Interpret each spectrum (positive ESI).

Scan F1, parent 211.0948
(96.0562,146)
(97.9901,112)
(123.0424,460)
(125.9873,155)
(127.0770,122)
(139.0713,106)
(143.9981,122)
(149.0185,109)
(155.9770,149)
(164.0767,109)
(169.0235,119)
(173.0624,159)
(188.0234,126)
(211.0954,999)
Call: Fragments with one fitting formula: 96.0562 C4H6N3+. Formula: undetermined. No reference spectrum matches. tR 3.7 min.

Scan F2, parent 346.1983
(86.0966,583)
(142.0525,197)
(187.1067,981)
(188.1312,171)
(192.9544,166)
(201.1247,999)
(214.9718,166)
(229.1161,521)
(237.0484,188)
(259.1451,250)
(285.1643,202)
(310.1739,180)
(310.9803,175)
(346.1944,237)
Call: Tentative composition C15H28N3O6+. A better scan would help confirm this. tR 3.7 min.

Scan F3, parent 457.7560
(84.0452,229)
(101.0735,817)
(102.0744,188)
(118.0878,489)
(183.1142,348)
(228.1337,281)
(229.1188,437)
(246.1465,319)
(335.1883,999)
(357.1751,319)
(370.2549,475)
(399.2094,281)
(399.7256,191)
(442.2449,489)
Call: Fragments with one fitting formula: 118.0878 C5H12NO2+, 84.0452 C4H6NO+. Formula: undetermined. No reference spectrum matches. tR 3.7 min.

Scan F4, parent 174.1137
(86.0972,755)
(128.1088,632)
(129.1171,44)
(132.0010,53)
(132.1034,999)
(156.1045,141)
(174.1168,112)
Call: Neutral losses: H2O to 156.1045, C2H2O to 132.1034, CH2O2 to 128.1088. Fragments with one fitting formula: 132.1034 C6H14NO2+, 86.0972 C5H12N+. Formula: undetermined. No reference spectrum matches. tR 3.8 min.

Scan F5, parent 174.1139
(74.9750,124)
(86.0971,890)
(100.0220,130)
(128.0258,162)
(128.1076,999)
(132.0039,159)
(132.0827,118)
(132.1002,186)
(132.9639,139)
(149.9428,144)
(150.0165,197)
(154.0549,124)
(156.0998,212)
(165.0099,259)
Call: Fragments with one fitting formula: 86.0971 C5H12N+. Formula: undetermined. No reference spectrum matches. tR 3.8 min.

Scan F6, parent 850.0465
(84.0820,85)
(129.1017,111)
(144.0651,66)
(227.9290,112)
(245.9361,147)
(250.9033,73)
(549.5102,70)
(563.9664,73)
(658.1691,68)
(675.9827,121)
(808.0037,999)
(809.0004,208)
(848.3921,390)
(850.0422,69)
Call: Neutral losses: C3H6 to 808.0037. Fragments with one fitting formula: 84.0820 C5H10N+. Formula: undetermined. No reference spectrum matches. tR 3.8 min.

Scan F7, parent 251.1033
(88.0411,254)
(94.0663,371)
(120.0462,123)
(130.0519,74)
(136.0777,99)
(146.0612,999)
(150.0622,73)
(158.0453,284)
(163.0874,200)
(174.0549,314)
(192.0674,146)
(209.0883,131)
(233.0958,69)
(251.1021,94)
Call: [M+H]+ of C12H14N2O4; a weak lead is 2-acetamido-4-(2-aminophenyl)-4-oxobutanoic acid, CC(=O)NC(CC(=O)c1ccccc1N)C(=O)O or something close to it. A better scan would help confirm this. tR 3.8 min.
Peak formulas, by exact mass: m/z 251.1021 C12H15N2O4+ (precursor); m/z 192.0674 C10H10NO3+ (C2H5NO lost); m/z 163.0874 C9H11N2O+ (C3H4O3 lost); m/z 158.0453 C6H8NO4+ (C6H7N lost); m/z 146.0612 C9H8NO+ (C3H7NO3 lost); m/z 94.0663 C6H8N+ (C6H7NO4 lost)
Ranked candidates for C12H14N2O4 [M+H]+: 2-acetamido-4-(2-aminophenyl)-4-oxobutanoic acid, CC(=O)NC(CC(=O)c1ccccc1N)C(=O)O 0.31; none of these 0.69

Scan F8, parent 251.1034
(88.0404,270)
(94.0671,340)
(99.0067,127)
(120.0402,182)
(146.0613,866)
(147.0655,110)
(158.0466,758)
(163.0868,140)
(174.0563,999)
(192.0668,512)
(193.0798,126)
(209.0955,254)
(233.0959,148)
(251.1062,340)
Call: [M+H]+ of C12H14N2O4; a weak lead is 2-acetamido-4-(2-aminophenyl)-4-oxobutanoic acid, CC(=O)NC(CC(=O)c1ccccc1N)C(=O)O or something close to it. A better scan would help confirm this. tR 3.9 min.
Peak formulas, by exact mass: m/z 251.1062 C12H15N2O4+ (precursor); m/z 192.0668 C10H10NO3+ (C2H5NO lost); m/z 174.0563 C10H8NO2+ (C2H7NO2 lost); m/z 163.0868 C9H11N2O+ (C3H4O3 lost); m/z 158.0466 C6H8NO4+ (C6H7N lost); m/z 146.0613 C9H8NO+ (C3H7NO3 lost); m/z 88.0404 C3H6NO2+ (C9H9NO2 lost)
Ranked candidates for C12H14N2O4 [M+H]+: 2-acetamido-4-(2-aminophenyl)-4-oxobutanoic acid, CC(=O)NC(CC(=O)c1ccccc1N)C(=O)O 0.31; none of these 0.69

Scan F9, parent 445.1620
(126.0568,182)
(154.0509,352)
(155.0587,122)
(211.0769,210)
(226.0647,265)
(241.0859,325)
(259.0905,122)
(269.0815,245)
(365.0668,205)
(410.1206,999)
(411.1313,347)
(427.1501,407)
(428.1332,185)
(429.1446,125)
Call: Fragments with one fitting formula: 154.0509 C7H8NO3+. Formula: undetermined. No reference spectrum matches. tR 3.9 min.

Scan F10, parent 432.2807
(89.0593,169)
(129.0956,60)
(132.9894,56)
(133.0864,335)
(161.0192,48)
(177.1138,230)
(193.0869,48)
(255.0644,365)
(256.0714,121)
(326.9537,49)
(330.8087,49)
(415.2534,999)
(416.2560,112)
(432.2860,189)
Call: Tentative composition C18H42NO10+. The call may need more than this one scan. tR 3.9 min.

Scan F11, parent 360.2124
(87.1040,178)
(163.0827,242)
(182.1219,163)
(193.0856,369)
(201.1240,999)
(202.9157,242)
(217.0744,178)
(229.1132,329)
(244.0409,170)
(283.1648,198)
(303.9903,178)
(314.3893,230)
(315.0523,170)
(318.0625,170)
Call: Tentative composition C16H30N3O6+. A better scan would help confirm this. Much of the strong signal is not assigned to this ion. tR 3.9 min.

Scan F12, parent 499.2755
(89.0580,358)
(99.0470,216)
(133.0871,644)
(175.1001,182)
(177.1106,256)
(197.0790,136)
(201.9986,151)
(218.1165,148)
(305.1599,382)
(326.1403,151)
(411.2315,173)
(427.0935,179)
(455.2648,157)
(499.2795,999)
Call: Tentative composition C22H43O12+. A better scan would help confirm this. tR 4.0 min.

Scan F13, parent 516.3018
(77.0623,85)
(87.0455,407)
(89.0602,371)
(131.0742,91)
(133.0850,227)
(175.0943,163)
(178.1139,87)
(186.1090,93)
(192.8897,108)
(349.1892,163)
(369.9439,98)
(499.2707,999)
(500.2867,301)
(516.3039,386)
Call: Tentative composition C26H46NO7S+. A better scan would help confirm this. tR 4.0 min.

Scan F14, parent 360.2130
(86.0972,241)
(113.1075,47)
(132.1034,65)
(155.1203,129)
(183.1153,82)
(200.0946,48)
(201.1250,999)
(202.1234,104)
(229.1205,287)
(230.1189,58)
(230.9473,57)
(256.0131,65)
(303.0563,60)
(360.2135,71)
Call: Likely formula C16H29N3O6 ([M+H]+, ion C16H30N3O6+). tR 4.0 min.
Peak formulas, by exact mass: m/z 360.2135 C16H30N3O6+ (precursor); m/z 230.1189 C14H16NO2+ (C2H14N2O4 lost); m/z 229.1205 C10H17N2O4+ (C6H13NO2 lost); m/z 202.1234 C13H16NO+ (C3H14N2O5 lost); m/z 201.1250 C9H17N2O3+ (C7H13NO3 lost); m/z 132.1034 C6H14NO2+; m/z 113.1075 C6H13N2+; m/z 86.0972 C5H12N+
Ranked candidates for C16H29N3O6 [M+H]+: Asp-Ile-Ile, CCC(C)C(NC(=O)C(NC(=O)C(N)CC(=O)O)C(C)CC)C(=O)O 0.16; Asp-Ile-Leu, CCC(C)C(NC(=O)C(N)CC(=O)O)C(=O)NC(CC(C)C)C(=O)O 0.11; Ile-Asp-Ile, CCC(C)C(N)C(=O)NC(CC(=O)O)C(=O)NC(C(=O)O)C(C)CC 0.09; Leu-Asp-Leu, CC(C)CC(N)C(=O)NC(CC(=O)O)C(=O)NC(CC(C)C)C(=O)O 0.06; Leu-Asp-Ile, CCC(C)C(NC(=O)C(CC(=O)O)NC(=O)C(N)CC(C)C)C(=O)O 0.06; none of these 0.52

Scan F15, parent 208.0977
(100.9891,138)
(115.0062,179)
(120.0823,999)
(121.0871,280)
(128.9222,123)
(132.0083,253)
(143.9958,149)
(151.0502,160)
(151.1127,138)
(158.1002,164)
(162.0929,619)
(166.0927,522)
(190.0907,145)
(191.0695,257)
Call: Likely formula C11H13NO3 ([M+H]+, ion C11H14NO3+). tR 4.1 min.

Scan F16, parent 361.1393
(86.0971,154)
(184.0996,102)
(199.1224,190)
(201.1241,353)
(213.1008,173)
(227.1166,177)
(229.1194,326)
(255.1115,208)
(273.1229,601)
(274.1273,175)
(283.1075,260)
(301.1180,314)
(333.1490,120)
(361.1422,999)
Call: Tentative composition C18H21N2O6+. tR 4.1 min.

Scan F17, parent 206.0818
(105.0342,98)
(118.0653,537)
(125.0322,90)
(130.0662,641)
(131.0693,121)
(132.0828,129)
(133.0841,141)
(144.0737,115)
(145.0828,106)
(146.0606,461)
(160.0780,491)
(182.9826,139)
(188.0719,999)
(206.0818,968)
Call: [M+H]+ of C11H11NO3, probably Indolelactic acid, O=C(O)C(O)Cc1c[nH]c2ccccc12. Likely class: Indoles and derivatives. A better scan would help confirm this. tR 4.1 min.
Peak formulas, by exact mass: m/z 206.0818 C11H12NO3+ (precursor); m/z 188.0719 C11H10NO2+ (H2O lost); m/z 146.0606 C9H8NO+ (C2H4O2 lost); m/z 130.0662 C9H8N+ indolylmethyl (quinolinium); m/z 118.0653 C8H8N+ (*c1c[nH]c2ccccc12); m/z 105.0342 C7H5O+ (C4H7NO2 lost)
Ranked candidates for C11H11NO3 [M+H]+: Indolelactic acid, O=C(O)C(O)Cc1c[nH]c2ccccc12 0.83; none of these 0.17

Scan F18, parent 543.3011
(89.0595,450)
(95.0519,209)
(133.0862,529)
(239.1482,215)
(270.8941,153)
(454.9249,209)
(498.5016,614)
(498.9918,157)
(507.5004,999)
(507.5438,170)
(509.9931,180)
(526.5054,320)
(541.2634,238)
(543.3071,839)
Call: Tentative composition C24H47O13+. A better scan would help confirm this. Much of the strong signal is not assigned to this ion. tR 4.1 min.

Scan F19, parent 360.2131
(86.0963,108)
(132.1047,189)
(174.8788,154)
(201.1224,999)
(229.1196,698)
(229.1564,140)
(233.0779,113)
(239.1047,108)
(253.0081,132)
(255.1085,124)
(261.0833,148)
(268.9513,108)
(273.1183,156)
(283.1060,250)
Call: Tentative composition C16H30N3O6+. tR 4.2 min.

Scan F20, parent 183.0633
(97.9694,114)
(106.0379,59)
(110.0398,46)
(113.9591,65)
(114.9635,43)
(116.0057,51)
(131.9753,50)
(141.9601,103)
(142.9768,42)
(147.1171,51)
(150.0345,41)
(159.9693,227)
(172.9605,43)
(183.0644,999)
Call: Reads as inorganic or metal-containing ion. A better scan would help confirm this. tR 4.2 min.

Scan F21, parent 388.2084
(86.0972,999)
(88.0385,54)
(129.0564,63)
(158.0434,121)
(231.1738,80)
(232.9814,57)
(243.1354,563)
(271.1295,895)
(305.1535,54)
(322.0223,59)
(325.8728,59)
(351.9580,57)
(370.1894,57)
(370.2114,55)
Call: Tentative composition C17H30N3O7+. tR 4.2 min.
Peak formulas, by exact mass: m/z 271.1295 C12H19N2O5+ (C5H11NO2 lost); m/z 243.1354 C11H19N2O4+ (C6H11NO3 lost); m/z 129.0564 C6H9O3+; m/z 86.0972 C5H12N+

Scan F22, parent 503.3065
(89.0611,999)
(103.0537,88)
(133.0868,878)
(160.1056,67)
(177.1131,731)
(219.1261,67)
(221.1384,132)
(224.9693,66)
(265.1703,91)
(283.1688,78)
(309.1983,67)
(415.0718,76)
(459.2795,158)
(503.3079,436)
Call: [M+H]+ of C22H46O12, probably undecaethylene glycol, OCCOCCOCCOCCOCCOCCOCCOCCOCCOCCOCCO. A better scan would help confirm this. tR 4.2 min.
Peak formulas, by exact mass: m/z 503.3079 C22H47O12+ (precursor); m/z 177.1131 C8H17O4+ (*CCOCCOCCOCCO); m/z 133.0868 C6H13O3+ (*CCOCCOCCO); m/z 89.0611 C4H9O2+ (*CCOCCO)
Ranked candidates for C22H46O12 [M+H]+: undecaethylene glycol, OCCOCCOCCOCCOCCOCCOCCOCCOCCOCCOCCO 0.78; none of these 0.22

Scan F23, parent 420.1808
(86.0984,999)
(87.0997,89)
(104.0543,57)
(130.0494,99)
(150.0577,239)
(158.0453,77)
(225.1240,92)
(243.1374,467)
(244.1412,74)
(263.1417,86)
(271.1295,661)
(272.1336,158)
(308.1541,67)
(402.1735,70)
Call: Tentative composition C17H30N3O7S+. tR 4.2 min.

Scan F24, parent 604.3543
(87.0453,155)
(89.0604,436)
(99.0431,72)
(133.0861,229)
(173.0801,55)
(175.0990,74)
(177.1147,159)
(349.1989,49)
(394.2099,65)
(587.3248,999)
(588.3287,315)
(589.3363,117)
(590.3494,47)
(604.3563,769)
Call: Composition C26H54NO14+; not identified further. A better scan would help confirm this. tR 4.3 min.

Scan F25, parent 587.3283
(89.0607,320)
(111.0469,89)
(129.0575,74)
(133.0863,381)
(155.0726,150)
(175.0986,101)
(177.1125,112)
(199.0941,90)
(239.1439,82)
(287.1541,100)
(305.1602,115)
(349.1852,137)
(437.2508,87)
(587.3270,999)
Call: Fragments with one fitting formula: 89.0607 C4H9O2+. Formula: undetermined. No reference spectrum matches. tR 4.3 min.

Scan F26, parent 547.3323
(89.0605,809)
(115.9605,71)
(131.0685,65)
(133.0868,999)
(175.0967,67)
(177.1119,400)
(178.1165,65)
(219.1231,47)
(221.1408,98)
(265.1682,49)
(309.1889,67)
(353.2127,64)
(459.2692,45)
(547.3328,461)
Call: [M+H]+ of C24H50O13; best candidate, uncertain: dodecaethylene glycol, OCCOCCOCCOCCOCCOCCOCCOCCOCCOCCOCCOCCO. tR 4.3 min.
Peak formulas, by exact mass: m/z 547.3328 C24H51O13+ (precursor); m/z 221.1408 C10H21O5+; m/z 219.1231 C10H19O5+; m/z 175.0967 C8H15O4+; m/z 133.0868 C6H13O3+; m/z 89.0605 C4H9O2+
Ranked candidates for C24H50O13 [M+H]+: dodecaethylene glycol, OCCOCCOCCOCCOCCOCCOCCOCCOCCOCCOCCOCCO 0.54; none of these 0.46

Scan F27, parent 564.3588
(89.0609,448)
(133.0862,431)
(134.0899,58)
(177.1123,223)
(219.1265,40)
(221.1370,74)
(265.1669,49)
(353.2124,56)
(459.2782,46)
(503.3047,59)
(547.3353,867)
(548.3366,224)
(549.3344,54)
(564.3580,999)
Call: Neutral losses: NH3 to 547.3353. Fragments with one fitting formula: 89.0609 C4H9O2+. Formula: undetermined. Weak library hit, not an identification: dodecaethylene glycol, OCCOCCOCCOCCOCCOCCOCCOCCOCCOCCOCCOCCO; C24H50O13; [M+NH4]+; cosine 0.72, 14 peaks. tR 4.3 min.

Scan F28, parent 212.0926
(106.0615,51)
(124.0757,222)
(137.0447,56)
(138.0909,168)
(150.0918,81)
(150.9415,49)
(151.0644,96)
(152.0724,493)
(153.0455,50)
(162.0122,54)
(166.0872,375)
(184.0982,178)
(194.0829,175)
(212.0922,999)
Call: Tentative composition C10H14NO4+. A better scan would help confirm this. tR 4.3 min.
Peak formulas, by exact mass: m/z 212.0922 C10H14NO4+ (precursor); m/z 194.0829 C10H12NO3+ (H2O lost); m/z 184.0982 C9H14NO3+ (CO lost); m/z 166.0872 C9H12NO2+ (CH2O2 lost); m/z 152.0724 C8H10NO2+ (C2H4O2 lost); m/z 151.0644 C8H9NO2+•; m/z 150.0918 C9H12NO+ (CH2O3 lost); m/z 124.0757 C7H10NO+ (C3H4O3 lost)

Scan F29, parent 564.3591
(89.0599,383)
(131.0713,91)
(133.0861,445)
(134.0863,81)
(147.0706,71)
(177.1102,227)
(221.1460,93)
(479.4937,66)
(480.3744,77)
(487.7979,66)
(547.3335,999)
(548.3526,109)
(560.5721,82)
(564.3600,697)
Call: [M+NH4]+ of C24H50O13, probably dodecaethylene glycol, OCCOCCOCCOCCOCCOCCOCCOCCOCCOCCOCCOCCO. tR 4.3 min.
Peak formulas, by exact mass: m/z 564.3600 C24H54NO13+ (precursor); m/z 547.3335 C24H51O13+ (NH3 lost); m/z 133.0861 C6H13O3+ (*CCOCCOCCO); m/z 131.0713 C6H11O3+; m/z 89.0599 C4H9O2+ (*CCOCCO)
Ranked candidates for C24H50O13 [M+NH4]+: dodecaethylene glycol, OCCOCCOCCOCCOCCOCCOCCOCCOCCOCCOCCOCCO 0.85; none of these 0.15

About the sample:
Species: Mus musculus
Instrument: maXis 4G
Preparation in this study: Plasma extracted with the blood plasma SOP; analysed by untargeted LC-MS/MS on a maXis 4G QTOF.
This injection: group: germ-free mouse
Dataset: Nobel twin study blood plasma
Accession: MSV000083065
